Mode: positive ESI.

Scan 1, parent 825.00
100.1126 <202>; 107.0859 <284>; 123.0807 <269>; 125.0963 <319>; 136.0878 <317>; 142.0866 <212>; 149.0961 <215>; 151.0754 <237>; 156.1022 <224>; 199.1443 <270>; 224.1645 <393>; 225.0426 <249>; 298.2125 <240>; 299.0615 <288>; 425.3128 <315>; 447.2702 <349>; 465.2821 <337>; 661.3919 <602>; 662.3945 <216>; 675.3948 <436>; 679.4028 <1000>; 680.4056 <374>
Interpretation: Likely siloxane background ion. This scan alone may not settle the call. Elutes at 656 s.

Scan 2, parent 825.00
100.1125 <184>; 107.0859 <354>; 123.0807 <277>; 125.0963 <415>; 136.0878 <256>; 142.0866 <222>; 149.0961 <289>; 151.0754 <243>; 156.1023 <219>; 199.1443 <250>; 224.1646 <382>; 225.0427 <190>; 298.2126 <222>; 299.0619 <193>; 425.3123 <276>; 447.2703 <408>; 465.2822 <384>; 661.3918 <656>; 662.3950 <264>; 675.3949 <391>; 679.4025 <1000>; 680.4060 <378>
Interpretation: Likely siloxane background ion. This scan alone may not settle the call. Elutes at 656 s.

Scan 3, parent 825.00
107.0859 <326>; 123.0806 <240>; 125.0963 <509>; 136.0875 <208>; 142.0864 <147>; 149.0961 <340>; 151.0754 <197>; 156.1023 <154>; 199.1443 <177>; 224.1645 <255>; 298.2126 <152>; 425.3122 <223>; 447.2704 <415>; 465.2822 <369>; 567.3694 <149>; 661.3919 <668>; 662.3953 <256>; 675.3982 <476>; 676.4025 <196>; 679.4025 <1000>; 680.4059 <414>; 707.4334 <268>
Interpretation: Likely siloxane background ion. This scan alone may not settle the call. Elutes at 657 s.

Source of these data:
Instrument: Q Exactive HF
Preparation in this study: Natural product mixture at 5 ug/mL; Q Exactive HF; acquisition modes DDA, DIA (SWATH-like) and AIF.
Sample: dose: 5 ug/mL; method: all-ion fragmentation (AIF), Q Exactive HF; run type: standard; material: mixture of natural product standards
Dataset: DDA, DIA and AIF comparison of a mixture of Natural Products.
